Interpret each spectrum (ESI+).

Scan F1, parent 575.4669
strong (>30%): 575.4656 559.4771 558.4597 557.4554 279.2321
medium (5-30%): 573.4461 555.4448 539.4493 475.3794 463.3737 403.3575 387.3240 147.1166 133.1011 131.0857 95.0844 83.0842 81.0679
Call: Best ion formula, uncertain: C36H63O5+. Retention time: 479 s.

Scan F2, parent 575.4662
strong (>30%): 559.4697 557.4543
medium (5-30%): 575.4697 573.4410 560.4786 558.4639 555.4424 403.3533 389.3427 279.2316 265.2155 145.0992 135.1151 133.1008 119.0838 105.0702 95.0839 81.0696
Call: Composition C36H63O5+; not identified further. This scan alone may not settle the call. (p = 0.90). Retention time: 481 s.
Annotated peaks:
575.4697 = C36H63O5+ (precursor)
557.4543 = C36H61O4+ (H2O lost)
403.3533 = C27H47O2+
265.2155 = C17H29O2+
135.1151 = C10H15+
133.1008 = C10H13+
105.0702 = C8H9+
81.0696 = C6H9+

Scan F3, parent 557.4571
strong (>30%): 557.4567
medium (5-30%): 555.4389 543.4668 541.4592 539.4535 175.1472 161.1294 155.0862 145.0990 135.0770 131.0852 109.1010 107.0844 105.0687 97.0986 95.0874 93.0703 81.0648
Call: By mass alone: 131.0852 C10H11+, 109.1010 C8H13+, 107.0844 C8H11+, 105.0687 C8H9+. Retention time: 476 s.

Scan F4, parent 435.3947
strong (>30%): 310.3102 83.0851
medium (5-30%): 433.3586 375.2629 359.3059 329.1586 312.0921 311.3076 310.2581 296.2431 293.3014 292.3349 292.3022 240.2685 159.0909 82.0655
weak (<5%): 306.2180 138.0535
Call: By mass alone: 159.0909 C10H11N2+, 83.0851 C6H11+. Retention time: 480 s.

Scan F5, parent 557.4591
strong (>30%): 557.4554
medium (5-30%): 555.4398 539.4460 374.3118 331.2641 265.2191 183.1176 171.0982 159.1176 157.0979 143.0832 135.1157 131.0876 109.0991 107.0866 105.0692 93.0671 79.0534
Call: Losses from the precursor: H2O to 539.4460. By mass alone: 135.1157 C10H15+, 105.0692 C8H9+, 79.0534 C6H7+. Ranked ion formulas (unconfirmed): C33H65O4S+ (41% of fragment height). Retention time: 478 s.

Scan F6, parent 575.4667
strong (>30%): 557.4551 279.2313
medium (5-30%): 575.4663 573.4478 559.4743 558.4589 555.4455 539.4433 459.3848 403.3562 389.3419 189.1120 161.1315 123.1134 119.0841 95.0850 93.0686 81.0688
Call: Best ion formula, uncertain: C36H63O5+. Retention time: 476 s.

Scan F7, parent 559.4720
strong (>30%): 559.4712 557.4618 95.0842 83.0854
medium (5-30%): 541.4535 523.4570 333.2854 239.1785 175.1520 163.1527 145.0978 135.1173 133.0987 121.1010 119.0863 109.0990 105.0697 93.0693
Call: Best ion formula, uncertain: C36H63O4+. Retention time: 480 s.

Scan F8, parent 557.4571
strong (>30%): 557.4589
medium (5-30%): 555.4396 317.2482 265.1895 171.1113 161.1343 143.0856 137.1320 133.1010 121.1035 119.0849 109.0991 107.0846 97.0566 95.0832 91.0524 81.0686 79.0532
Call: By mass alone: 137.1320 C10H17+, 119.0849 C9H11+, 107.0846 C8H11+, 79.0532 C6H7+. Retention time: 477 s.

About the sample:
Organism: Homo sapiens
Mass spectrometer: maXis
Extract: methanol-water (1:1)
Material: feces
Method: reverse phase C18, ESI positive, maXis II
Clinical group: healthy
Title: twin study
Tags: fecal, NAFLD, twins
